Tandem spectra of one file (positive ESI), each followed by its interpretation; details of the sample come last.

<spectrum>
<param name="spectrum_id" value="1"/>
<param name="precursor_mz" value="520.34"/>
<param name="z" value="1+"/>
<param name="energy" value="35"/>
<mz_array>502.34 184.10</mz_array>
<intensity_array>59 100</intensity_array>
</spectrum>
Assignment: Ion formula probably C26H51NO7P+. A better scan would help confirm this. It comes off at 2330 s.

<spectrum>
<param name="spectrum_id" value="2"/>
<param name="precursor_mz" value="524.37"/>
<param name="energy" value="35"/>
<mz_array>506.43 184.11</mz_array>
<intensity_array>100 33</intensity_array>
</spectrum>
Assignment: Ion formula probably C26H55NO7P+. A better scan would help confirm this. It comes off at 2326 s.

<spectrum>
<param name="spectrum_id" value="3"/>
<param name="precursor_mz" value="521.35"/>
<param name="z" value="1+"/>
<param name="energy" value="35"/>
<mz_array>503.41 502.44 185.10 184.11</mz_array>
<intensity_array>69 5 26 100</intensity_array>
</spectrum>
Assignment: A weak lead: LPC 18:2, C26H50NO7P, [M+H]+. The selected precursor is its M+1 isotope peak. Confidence 0.57. It comes off at 2329 s.

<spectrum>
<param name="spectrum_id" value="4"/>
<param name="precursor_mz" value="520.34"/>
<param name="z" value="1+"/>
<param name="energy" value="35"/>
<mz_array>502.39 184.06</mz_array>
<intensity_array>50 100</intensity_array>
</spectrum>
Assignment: Ion formula probably C26H51NO7P+. A better scan would help confirm this. Confidence 0.69. It comes off at 2327 s.

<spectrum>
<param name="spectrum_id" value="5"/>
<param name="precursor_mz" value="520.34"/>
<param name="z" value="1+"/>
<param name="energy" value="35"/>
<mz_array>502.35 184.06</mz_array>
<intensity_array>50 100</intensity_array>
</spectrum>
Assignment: A weak lead: LPC 18:2, C26H50NO7P, [M+H]+. A better scan would help confirm this. Confidence 0.65. It comes off at 2328 s.

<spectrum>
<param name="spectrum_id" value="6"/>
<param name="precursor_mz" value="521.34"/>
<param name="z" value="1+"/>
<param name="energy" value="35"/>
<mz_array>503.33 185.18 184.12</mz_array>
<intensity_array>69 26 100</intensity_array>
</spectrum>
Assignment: Ion formula probably C26H51NO7P+. The selected precursor is its M+1 isotope peak. It comes off at 2331 s.

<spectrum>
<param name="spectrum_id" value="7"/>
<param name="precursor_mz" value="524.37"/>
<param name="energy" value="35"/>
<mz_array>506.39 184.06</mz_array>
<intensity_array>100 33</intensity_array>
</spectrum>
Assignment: Ion formula probably C26H55NO7P+. A better scan would help confirm this. It comes off at 2327 s.

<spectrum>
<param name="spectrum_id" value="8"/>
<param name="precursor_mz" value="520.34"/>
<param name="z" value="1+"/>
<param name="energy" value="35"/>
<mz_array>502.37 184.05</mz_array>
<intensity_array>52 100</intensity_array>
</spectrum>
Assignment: Ion formula probably C26H51NO7P+. A better scan would help confirm this. It comes off at 2332 s.

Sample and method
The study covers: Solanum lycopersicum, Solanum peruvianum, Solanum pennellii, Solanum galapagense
MS platform: LTQ-FT (Thermo Fisher Scientific)
Run details: organism: Solanum peruvianum; cultivar: LA3858; tissue: fruit
Title: Comparison of fruit metabolites among tomato varieties 2
